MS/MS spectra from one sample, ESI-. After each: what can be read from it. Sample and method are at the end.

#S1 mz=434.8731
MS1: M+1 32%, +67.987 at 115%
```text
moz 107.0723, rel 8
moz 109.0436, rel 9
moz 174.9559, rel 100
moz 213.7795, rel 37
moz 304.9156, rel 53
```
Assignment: Reads as inorganic or metal-containing ion. RT = 363 s Energy setting: 25.

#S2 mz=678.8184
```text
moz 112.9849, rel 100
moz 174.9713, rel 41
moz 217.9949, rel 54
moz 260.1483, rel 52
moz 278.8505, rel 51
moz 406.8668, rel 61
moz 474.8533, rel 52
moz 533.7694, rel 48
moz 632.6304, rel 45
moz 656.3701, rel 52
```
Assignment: Reads as inorganic or metal-containing ion. RT = 344 s Energy setting: 25.

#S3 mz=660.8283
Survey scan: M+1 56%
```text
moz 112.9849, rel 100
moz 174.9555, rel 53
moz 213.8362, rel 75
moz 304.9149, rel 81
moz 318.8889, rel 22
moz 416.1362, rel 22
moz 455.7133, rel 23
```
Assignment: Reads as inorganic or metal-containing ion. RT = 362 s Energy setting: 25.

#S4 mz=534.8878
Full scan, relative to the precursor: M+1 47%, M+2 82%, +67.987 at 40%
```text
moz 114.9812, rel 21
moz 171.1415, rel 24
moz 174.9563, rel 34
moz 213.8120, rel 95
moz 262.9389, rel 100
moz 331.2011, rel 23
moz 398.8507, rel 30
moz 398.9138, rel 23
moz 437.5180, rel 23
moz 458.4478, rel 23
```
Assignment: Reads as inorganic or metal-containing ion. RT = 350 s Energy setting: 25.

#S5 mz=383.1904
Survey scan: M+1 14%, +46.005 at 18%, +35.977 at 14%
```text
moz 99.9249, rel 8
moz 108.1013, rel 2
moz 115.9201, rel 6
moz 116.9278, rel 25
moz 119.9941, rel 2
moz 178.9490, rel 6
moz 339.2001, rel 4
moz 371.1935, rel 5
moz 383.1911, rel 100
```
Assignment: Likely iron adduct ion: FeC16H38NO3Cl-. RT = 379 s Energy setting: 25.

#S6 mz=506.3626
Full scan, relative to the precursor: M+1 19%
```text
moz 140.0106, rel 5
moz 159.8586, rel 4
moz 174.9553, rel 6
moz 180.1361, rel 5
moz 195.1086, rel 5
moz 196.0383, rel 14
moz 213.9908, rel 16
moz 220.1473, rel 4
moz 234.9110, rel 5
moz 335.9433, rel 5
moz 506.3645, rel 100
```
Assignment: Ion formula probably C26H53NO6P-. This scan alone may not settle the call. RT = 360 s Energy setting: 25.

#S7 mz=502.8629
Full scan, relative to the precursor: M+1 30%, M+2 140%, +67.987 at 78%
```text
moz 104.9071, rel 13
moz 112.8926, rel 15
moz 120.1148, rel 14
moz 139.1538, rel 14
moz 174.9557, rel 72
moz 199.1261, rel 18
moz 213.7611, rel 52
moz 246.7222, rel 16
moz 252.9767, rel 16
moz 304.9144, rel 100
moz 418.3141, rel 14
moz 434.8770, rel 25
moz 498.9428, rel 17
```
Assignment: Reads as inorganic or metal-containing ion. RT = 348 s Energy setting: 25.

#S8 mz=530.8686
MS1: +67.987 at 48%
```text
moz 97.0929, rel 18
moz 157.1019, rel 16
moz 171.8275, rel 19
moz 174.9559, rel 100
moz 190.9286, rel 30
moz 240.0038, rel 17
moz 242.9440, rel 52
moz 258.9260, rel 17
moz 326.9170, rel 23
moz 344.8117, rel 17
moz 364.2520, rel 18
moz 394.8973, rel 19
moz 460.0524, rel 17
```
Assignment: Reads as inorganic or metal-containing ion. RT = 349 s Energy setting: 25.

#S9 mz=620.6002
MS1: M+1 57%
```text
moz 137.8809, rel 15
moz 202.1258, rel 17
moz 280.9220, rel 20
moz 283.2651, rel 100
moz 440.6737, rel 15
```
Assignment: Candidate ion formulas, none certain: C40H78NO3- (38% of fragment height). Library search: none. RT = 377 s Energy setting: 25.

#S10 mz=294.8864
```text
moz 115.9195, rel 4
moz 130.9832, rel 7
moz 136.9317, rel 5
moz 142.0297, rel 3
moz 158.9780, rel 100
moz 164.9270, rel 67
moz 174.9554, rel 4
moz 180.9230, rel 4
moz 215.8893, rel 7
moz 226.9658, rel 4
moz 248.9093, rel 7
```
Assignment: Reads as inorganic or metal-containing ion. The spectrum may be mixed. RT = 386 s Energy setting: 25.

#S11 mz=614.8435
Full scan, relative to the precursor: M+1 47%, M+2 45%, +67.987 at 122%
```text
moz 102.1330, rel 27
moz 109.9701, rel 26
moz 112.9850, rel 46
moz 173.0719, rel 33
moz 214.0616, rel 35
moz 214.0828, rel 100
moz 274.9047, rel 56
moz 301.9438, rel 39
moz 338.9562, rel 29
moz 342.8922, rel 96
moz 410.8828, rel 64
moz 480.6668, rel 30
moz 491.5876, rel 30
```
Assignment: Reads as inorganic or metal-containing ion. RT = 363 s Energy setting: 25.

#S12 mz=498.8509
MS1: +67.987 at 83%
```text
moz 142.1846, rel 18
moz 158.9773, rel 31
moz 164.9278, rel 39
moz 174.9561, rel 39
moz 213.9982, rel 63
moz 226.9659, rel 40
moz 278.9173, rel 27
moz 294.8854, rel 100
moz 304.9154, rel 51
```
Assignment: Reads as inorganic or metal-containing ion. RT = 361 s Energy setting: 25.

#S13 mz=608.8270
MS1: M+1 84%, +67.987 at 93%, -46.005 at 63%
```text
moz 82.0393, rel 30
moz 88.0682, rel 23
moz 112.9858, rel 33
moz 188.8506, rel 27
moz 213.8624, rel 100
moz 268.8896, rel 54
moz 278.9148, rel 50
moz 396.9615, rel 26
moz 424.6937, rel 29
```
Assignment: Reads as inorganic or metal-containing ion. RT = 355 s Energy setting: 25.

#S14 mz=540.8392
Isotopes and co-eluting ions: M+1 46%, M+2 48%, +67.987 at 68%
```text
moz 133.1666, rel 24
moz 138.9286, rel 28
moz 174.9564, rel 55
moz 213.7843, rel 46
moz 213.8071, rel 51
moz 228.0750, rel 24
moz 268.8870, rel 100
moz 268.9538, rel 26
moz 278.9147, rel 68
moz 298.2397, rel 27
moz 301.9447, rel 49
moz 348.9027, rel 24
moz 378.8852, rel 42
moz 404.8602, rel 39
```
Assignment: Reads as inorganic or metal-containing ion. RT = 363 s Energy setting: 25.

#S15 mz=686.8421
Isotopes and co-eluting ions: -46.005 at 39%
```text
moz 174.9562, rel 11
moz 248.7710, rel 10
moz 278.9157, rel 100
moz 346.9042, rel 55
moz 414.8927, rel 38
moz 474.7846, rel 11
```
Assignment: Reads as inorganic or metal-containing ion. RT = 374 s Energy setting: 25.

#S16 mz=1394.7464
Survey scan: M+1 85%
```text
moz 162.7968, rel 29
moz 214.0938, rel 100, id C6H16NO7-
moz 290.0884, rel 55, id C11H16NO8-
moz 295.8754, rel 35
moz 368.6995, rel 29
moz 416.3188, rel 32, id C26H42NO3-
moz 492.9920, rel 28
moz 706.9054, rel 29
moz 1092.0923, rel 34
moz 1326.7609, rel 41, id C63H112N3O26- (loss of CHNaO2)
```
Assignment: Ion formula probably C64H113N3NaO28-. This ion alone may not settle the call. RT = 373 s Energy setting: 25.

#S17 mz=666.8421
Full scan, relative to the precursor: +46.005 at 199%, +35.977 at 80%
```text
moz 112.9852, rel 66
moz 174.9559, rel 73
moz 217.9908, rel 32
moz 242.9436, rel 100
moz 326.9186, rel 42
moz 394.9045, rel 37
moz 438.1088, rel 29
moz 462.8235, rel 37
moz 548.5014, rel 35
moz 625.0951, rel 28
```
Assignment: Reads as inorganic or metal-containing ion. RT = 348 s Energy setting: 25.

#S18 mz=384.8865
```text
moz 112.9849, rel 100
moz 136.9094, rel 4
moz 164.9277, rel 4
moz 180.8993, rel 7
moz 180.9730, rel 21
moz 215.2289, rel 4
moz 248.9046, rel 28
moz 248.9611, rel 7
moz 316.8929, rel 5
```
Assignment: Reads as inorganic or metal-containing ion. The spectrum may be mixed. RT = 348 s Energy setting: 25.

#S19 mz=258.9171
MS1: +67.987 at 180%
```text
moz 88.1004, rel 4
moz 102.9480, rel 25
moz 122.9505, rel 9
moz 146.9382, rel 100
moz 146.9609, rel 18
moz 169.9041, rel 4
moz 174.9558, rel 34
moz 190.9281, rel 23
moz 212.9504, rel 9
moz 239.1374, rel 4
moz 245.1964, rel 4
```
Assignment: Reads as inorganic or metal-containing ion. RT = 369 s Energy setting: 25.

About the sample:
Sample origin: Homo sapiens
Acquired on: ABI Sciex 6600 TripleTOF
Strain: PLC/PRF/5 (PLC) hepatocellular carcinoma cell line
Material: Cultured cells
Genotype: circLARP2 knockout
Run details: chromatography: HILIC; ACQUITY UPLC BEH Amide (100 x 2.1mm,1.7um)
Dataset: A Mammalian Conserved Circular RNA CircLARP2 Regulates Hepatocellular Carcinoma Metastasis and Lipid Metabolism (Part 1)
